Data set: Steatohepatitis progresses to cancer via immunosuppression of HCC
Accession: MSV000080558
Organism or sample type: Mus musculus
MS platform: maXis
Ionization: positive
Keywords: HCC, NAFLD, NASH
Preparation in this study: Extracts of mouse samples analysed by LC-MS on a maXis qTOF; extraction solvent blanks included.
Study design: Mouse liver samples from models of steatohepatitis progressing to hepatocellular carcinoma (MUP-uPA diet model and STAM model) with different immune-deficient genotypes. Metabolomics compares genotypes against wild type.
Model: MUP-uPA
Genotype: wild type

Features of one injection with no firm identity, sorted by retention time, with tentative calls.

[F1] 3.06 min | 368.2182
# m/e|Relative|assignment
368.2147|1620|
366.2036|1516|
366.1594|4487|
289.1570|2822|C16H21N2O3+ (C2H9NO2 lost)
253.1568|5229|C13H21N2O3+
235.1125|2407|C17H15O+
225.1613|2467|C12H21N2O2+
215.1438|1947|C15H19O+
198.1131|1352|C10H16NO3+
185.1275|2005|
166.0876|2541|C9H12NO2+
157.1306|1769|
140.0717|9999|C7H10NO2+
120.0814|2883|C8H10N+
120.0131|1620|
116.0730|3357|
112.0752|1129|C6H10NO+
86.0977|2541|C5H12N+
Result: Best ion formula, uncertain: C18H30N3O5+. (p = 0.80).
Candidates, with the chance of each: CC(=O)N1CCCC1C(=O)NC(CC(C)C)C(=O)N1CCCC1C(=O)O as [M+H]+ (in silico): 5%; CCC(C)C(NC(=O)C1CCCN1C(C)=O)C(=O)N1CCCC1C(=O)O as [M+H]+ (in silico): 5%; [propylamino-3-hydroxy-butan-1,4-dionyl]-isoleucyl-proline, CCCNC(=O)C(O)CC(=O)NC(C(=O)N1CCCC1C(=O)O)C(C)CC as [M+H-H2O]+: 4%; other: 86%

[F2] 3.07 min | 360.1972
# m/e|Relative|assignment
360.1969|7499|C16H30N3O4S+ (precursor)
358.2707|1662|
342.2029|1001|
245.1856|823|C12H25N2O3+
230.1568|1179|
229.1552|9999|C11H21N2O3+
229.1039|1188|
228.1759|583|
227.1752|5693|C12H23N2O2+
215.1238|909|
201.1132|1062|C10H17O4+
199.1816|3816|C11H23N2O+
199.1429|609|
183.1145|1466|
132.1024|2571|C6H14NO2+
116.0714|1136|C5H10NO2+
104.0541|1457|C4H10NS+
86.0983|4108|
Result: Best ion formula, uncertain: C16H30N3O4S+. This scan alone may not settle the call. (p = 0.72).
Candidates for C16H29N3O4S [M+H]+, with the chance of each: Met-Pro-Ile, CCC(C)C(NC(=O)C1CCCN1C(=O)C(N)CCSC)C(=O)O: 24%; Met-Pro-Leu, CSCCC(N)C(=O)N1CCCC1C(=O)NC(CC(C)C)C(=O)O: 5%; other: 71%

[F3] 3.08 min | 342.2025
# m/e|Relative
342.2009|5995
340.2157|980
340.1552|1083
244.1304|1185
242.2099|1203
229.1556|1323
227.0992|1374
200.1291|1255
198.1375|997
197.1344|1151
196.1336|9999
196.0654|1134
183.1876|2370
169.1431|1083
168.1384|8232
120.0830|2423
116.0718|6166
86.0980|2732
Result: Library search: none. Ranked ion formulas (unconfirmed): C16H28N3O5+ (46% of fragment height). Low-mass fragments fit 116.0718 C5H10NO2+.

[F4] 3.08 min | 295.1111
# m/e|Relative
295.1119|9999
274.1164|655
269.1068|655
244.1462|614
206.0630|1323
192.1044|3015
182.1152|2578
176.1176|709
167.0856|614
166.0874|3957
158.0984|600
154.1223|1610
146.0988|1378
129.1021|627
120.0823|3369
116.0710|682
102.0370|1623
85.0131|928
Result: Best ion formula, uncertain: C14H19N2O3S+. This scan alone may not settle the call.

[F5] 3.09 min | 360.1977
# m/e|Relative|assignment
360.1963|9828|C16H30N3O4S+ (precursor)
358.2731|857|
358.2357|719|
343.1671|469|
342.2000|897|
245.1852|477|
230.1586|1069|
229.1546|9999|C11H21N2O3+
229.1021|2112|C10H17N2O2S+
227.1770|2158|C12H23N2O2+
227.1379|593|
201.1222|1899|
199.1829|1462|
183.1126|474|C9H15N2O2+
132.1024|2013|C6H14NO2+
116.0715|851|C5H10NO2+
104.0525|1250|C4H10NS+
86.0975|1969|C5H12N+
Result: Likely formula C16H29N3O4S ([M+H]+, ion C16H30N3O4S+). (p = 0.80).
Candidates for C16H29N3O4S [M+H]+, with the chance of each: Met-Pro-Ile, CCC(C)C(NC(=O)C1CCCN1C(=O)C(N)CCSC)C(=O)O: 16%; Met-Pro-Leu, CSCCC(N)C(=O)N1CCCC1C(=O)NC(CC(C)C)C(=O)O: 5%; other: 79%

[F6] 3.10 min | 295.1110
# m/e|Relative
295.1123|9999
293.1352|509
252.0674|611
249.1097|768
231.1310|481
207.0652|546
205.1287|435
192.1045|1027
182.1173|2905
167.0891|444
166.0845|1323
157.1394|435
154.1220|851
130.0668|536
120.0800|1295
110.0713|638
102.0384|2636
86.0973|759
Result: Best ion formula, uncertain: C14H19N2O3S+.

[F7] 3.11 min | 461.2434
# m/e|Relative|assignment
461.2419|4340|C20H37N4O6S+ (precursor)
459.2559|798|
263.1423|361|
231.1671|375|
230.1585|480|
229.1548|9999|C11H21N2O3+
205.1007|1164|C8H17N2O2S+
201.1237|364|
157.0981|1094|C7H13N2O2+
143.1166|304|
136.0766|304|
120.0804|435|C8H10N+
116.0721|369|
110.0719|341|
86.0984|1256|
Result: Likely formula C20H36N4O6S ([M+H]+, ion C20H37N4O6S+). Class: Carboxylic acids and derivatives. (p = 0.90).
Candidates for C20H36N4O6S [M+H]+, with the chance of each: CCC(C)C(NC(=O)C1CCCN1C(=O)C(CCSC)NC(=O)C(N)C(C)O)C(=O)O (in silico): 13%; CSCCC(NC(=O)C(N)C(C)O)C(=O)N1CCCC1C(=O)NC(CC(C)C)C(=O)O (in silico): 6%; other: 81%

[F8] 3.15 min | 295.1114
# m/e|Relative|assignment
295.1106|9999|C14H19N2O3S+ (precursor)
293.1946|396|
293.1247|543|
249.1021|784|
234.1317|396|
206.0625|1188|
192.1026|1843|C11H14NO2+
182.1193|5082|
167.0886|801|
166.0877|3066|C9H12NO2+
154.1225|3420|C9H16NO+
146.0968|431|C10H12N+
120.0811|3781|C8H10N+
110.0721|491|
102.0377|4194|C4H8NS+
86.0975|801|C5H12N+
85.0670|379|
85.0120|1137|
Result: Likely formula C14H18N2O3S ([M+H]+, ion C14H19N2O3S+). (p = 0.86).
Candidates for C14H18N2O3S [M+H]+, with the chance of each: CC1NC(C(=O)NC(Cc2ccccc2)C(=O)O)CS1: 47%; other: 53%

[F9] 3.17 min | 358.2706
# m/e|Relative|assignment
358.2678|3593|C18H36N3O4+ (precursor)
356.1526|701|
250.1544|2027|
246.1900|602|
245.1855|3471|C12H25N2O3+
228.1802|1888|
227.1750|9999|C12H23N2O2+
216.1203|1055|
215.1337|775|
215.1192|734|
200.1837|907|
199.1806|6777|C11H23N2O+
199.1455|841|C10H19N2O2+
143.0937|569|
132.1021|808|C6H14NO2+
116.0700|1254|
86.0976|7914|C5H12N+
84.0461|585|
Result: Likely formula C18H35N3O4 ([M+H]+, ion C18H36N3O4+). This scan alone may not settle the call. (p = 0.92)

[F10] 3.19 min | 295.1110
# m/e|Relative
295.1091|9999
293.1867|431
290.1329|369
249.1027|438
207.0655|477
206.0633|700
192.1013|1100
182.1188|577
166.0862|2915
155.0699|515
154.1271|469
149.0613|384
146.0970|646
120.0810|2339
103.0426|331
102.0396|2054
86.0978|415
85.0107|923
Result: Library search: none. No confident formula. Low-mass fragments fit 146.0970 C10H12N+, 120.0810 C8H10N+. Possible markers: 120.0810 (phenylalanine immonium).

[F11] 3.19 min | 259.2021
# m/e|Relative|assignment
259.2009|9047|C13H27N2O3+ (precursor)
254.1147|352|
215.0752|371|
213.1605|494|C11H21N2O2+ (C2H6O lost)
213.0760|333|
185.1660|1493|C10H21N2O+ (C3H6O2 lost)
174.0535|542|
161.1385|513|
160.1334|9999|C8H18NO2+ (C5H9NO lost)
146.1185|1445|C7H16NO2+
120.0798|342|
86.0984|2890|
Result: Likely formula C13H26N2O3 ([M+H]+, ion C13H27N2O3+). Class: Carboxylic acids and derivatives. This scan alone may not settle the call. (p = 0.85)

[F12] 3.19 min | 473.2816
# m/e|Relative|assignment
473.2816|4658|C22H41N4O5S+ (precursor)
444.2977|863|
388.7321|2145|
388.2288|9999|C18H34N3O4S+ (C4H7NO lost)
331.2081|1048|C19H29N3S+•
318.1809|1991|
315.1965|1512|C20H27O3+
314.6932|4370|
229.1554|3730|C11H21N2O3+
201.1221|945|
185.0926|1526|C8H13N2O3+
175.1180|1124|
173.1286|1055|C8H17N2O2+
171.1134|3701|C8H15N2O2+
157.0979|749|C7H13N2O2+
143.1187|4255|C7H15N2O+
120.0811|6752|C8H10N+
86.0975|1595|C5H12N+
Result: Best ion formula, uncertain: C22H41N4O5S+. This scan alone may not settle the call. (p = 0.71)

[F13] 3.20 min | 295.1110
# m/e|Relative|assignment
295.1119|9999|C14H19N2O3S+ (precursor)
293.2101|177|
293.1473|177|
274.1259|264|
252.0707|236|C12H14NO3S+ (C2H5N lost)
249.1056|749|C13H17N2OS+ (CH2O2 lost)
206.0679|430|
193.1180|198|
192.1006|979|
166.0862|1586|C9H12NO2+
161.1056|194|
154.1211|257|
149.1277|163|
146.0982|434|
120.0813|1333|C8H10N+
102.0373|1520|C4H8NS+
86.0960|208|C5H12N+
85.0124|708|
Result: Likely formula C14H18N2O3S ([M+H]+, ion C14H19N2O3S+). This scan alone may not settle the call. (p = 0.74)

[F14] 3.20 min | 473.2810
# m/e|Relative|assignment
473.2814|5707|C22H41N4O5S+ (precursor)
388.7282|4023|
388.2288|9999|C18H34N3O4S+ (C4H7NO lost)
318.1812|3564|
315.1906|2030|C19H27N2S+
314.6948|4033|
298.1769|834|C14H24N3O4+
293.1506|1009|C15H21N2O4+
230.1562|1324|
229.1550|5766|C11H21N2O3+
185.0927|1742|C8H13N2O3+
175.1173|1149|
171.1127|3940|C8H15N2O2+
157.0986|953|C7H13N2O2+
143.1172|2705|
130.0506|1216|C5H8NO3+
120.0816|7270|C8H10N+
86.0977|2329|
Result: Likely formula C22H40N4O5S ([M+H]+, ion C22H41N4O5S+). This scan alone may not settle the call. (p = 0.71)

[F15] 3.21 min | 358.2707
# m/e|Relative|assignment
358.2716|4660|C18H36N3O4+ (precursor)
356.6794|1230|
250.1528|873|
245.1849|1599|
242.1793|898|
241.1927|886|C13H25N2O2+
241.1552|1070|C12H21N2O3+
229.1548|1168|C11H21N2O3+
228.1754|1009|C16H22N+
227.1753|8808|C12H23N2O2+
219.1469|2042|
216.1160|996|
213.1655|787|C16H21+
199.1808|9052|C11H23N2O+
120.0816|1636|C8H10N+
116.0705|4575|C5H10NO2+
87.1016|959|
86.0984|9999|
Result: Composition C18H36N3O4+; not identified further. (p = 1.00)

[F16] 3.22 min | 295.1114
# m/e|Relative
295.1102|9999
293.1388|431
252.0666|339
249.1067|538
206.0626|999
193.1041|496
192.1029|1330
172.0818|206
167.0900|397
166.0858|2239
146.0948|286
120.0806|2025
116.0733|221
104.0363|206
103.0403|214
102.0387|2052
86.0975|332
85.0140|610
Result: Best ion formula, uncertain: C14H19N2O3S+. This scan alone may not settle the call.

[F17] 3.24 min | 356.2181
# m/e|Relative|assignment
356.2130|399|
354.2030|536|
354.1364|439|
338.2079|611|C17H28N3O4+ (H2O lost)
337.1322|348|
303.1591|456|
242.1590|651|
241.1563|1821|C12H21N2O3+
227.1735|782|
213.1595|1273|C11H21N2O2+
201.1260|422|
199.1820|611|C11H23N2O+
134.0964|776|C9H12N+
120.0810|548|C8H10N+
117.0731|753|
116.0713|9999|C5H10NO2+
86.1001|1416|
84.0832|365|
Result: Likely formula C17H29N3O5 ([M+H]+, ion C17H30N3O5+). Class: Carboxylic acids and derivatives. (p = 0.78)

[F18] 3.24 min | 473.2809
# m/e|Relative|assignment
473.2788|4594|C22H41N4O5S+ (precursor)
471.1911|929|
388.2328|798|
358.2093|743|
341.2205|940|C16H29N4O4+
329.2166|749|C18H33O3S+
290.0684|743|
263.1385|923|
245.1312|1114|
229.1544|9999|C11H21N2O3+
215.1400|1628|C10H19N2O3+
183.1495|814|C10H19N2O+
171.1125|1000|C8H15N2O2+
132.1026|890|C6H14NO2+
130.0503|6269|C5H8NO3+
120.0811|1677|C8H10N+
116.0722|1131|
86.0981|2666|
Result: Best ion formula, uncertain: C22H41N4O5S+. (p = 0.65)

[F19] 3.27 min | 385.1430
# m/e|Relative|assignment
370.1717|305|
304.1737|2119|
303.1700|9940|C17H23N2O3+ (H2O3S lost)
273.1241|1571|C15H17N2O3+
245.1288|1345|C14H17N2O2+
181.1064|829|
180.1025|9999|C10H14NO2+
162.0944|433|C7H16NOS+
138.0911|323|
126.0558|1406|C6H8NO2+
124.0764|1202|C7H10NO+
120.0800|390|
116.0706|2204|C5H10NO2+
98.0605|552|C5H8NO+
86.0978|378|
Result: Best ion formula, uncertain: C17H25N2O6S+. This scan alone may not settle the call. (p = 0.74)

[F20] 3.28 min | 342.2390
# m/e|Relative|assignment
342.2402|7358|C17H32N3O4+ (precursor)
319.1895|424|
310.1655|640|
297.1355|414|
294.0642|591|
276.1348|483|
247.1727|433|
230.1567|1211|
229.1556|9999|C11H21N2O3+
227.1718|847|
211.1458|1675|C11H19N2O2+
199.1802|956|C11H23N2O+
188.0687|404|
183.1483|1448|
168.1405|453|
158.0869|463|
86.0988|2364|
83.0652|433|
Result: [M+H]+ of C17H31N3O4; a weak lead is diprotin A, CCC(C)C(N)C(=O)N1CCCC1C(=O)NC(C(=O)O)C(C)CC or something close to it. Class: Carboxylic acids and derivatives. (p = 0.58).
Candidates for C17H31N3O4 [M+H]+, with the chance of each: diprotin A, CCC(C)C(N)C(=O)N1CCCC1C(=O)NC(C(=O)O)C(C)CC: 34%; Leu-Pro-Ile, CCC(C)C(NC(=O)C1CCCN1C(=O)C(N)CC(C)C)C(=O)O: 6%; Ile-Pro-Leu, CCC(C)C(N)C(=O)N1CCCC1C(=O)NC(CC(C)C)C(=O)O: 4%; other: 56%

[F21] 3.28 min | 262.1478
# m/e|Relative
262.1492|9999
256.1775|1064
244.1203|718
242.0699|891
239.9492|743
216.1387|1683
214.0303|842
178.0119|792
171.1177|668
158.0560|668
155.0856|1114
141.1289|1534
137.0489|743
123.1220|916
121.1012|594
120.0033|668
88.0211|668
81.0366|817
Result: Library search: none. No confident formula.

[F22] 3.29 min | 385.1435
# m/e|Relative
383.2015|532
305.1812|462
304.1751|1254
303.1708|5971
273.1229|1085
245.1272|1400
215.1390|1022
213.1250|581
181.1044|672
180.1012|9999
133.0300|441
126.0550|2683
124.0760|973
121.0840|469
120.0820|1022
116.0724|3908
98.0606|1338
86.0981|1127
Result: Best ion formula, uncertain: C17H25N2O6S+. This scan alone may not settle the call.

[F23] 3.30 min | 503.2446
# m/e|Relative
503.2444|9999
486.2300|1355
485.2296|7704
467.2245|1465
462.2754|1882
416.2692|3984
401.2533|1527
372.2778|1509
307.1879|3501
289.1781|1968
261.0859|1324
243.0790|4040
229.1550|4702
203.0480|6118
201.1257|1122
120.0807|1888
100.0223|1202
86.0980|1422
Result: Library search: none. No confident formula. Precursor loses 2 H2O to 467.2245. Low-mass fragments fit 120.0807 C8H10N+. Possible markers: 120.0807 (phenylalanine immonium).

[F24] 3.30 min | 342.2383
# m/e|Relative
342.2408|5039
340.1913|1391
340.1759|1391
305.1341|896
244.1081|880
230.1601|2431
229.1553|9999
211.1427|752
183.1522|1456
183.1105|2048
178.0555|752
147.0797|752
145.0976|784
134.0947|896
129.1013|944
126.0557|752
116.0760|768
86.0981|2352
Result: [M+H]+ of C17H31N3O4; a weak lead is diprotin A, CCC(C)C(N)C(=O)N1CCCC1C(=O)NC(C(=O)O)C(C)CC or something close to it.

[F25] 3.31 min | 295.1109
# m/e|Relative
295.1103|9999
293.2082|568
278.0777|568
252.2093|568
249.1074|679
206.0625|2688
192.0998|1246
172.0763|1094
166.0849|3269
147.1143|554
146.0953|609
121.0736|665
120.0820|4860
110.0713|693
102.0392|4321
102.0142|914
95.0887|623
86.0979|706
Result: Best ion formula, uncertain: C14H19N2O3S+.
